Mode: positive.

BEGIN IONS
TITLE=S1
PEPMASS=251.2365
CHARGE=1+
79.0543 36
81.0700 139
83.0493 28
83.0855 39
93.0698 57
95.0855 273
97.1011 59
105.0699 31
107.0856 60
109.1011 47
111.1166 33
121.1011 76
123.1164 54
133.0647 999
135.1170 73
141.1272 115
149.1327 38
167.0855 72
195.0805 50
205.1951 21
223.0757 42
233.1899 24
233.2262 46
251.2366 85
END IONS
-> Ion formula probably C17H31O+. The call may need more than this one scan. Retention time: 5.1 min.

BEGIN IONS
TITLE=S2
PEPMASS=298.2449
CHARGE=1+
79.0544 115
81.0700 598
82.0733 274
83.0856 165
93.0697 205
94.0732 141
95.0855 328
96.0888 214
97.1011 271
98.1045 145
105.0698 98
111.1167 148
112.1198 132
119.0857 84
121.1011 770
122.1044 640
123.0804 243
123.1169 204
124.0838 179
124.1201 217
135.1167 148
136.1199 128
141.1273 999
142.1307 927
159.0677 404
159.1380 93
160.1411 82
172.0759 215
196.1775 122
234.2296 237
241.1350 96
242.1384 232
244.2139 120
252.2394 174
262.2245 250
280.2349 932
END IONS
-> The ion is C18H33O3+. The selected precursor is its M+1 isotope peak. Retention time: 5.0 min.

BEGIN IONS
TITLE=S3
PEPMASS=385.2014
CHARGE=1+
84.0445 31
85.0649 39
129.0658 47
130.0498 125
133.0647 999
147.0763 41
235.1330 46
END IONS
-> Ion formula probably C18H34NaO5S+. A better scan would help confirm this. Confidence 0.69. Retention time: 5.4 min.
Peak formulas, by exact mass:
  133.0647 = C9H9O+

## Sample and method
Sample origin: Homo sapiens
Mass spectrometer: Q Exactive
Preparation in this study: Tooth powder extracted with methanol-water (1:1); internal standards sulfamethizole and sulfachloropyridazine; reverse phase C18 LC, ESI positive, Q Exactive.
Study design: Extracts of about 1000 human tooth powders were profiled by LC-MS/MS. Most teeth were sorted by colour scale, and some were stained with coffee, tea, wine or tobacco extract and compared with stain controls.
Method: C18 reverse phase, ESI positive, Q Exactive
Material: tooth powder
Clinical group: no disease reported
Extract: methanol-water (1:1)
Dataset: phase2 1000 teeth
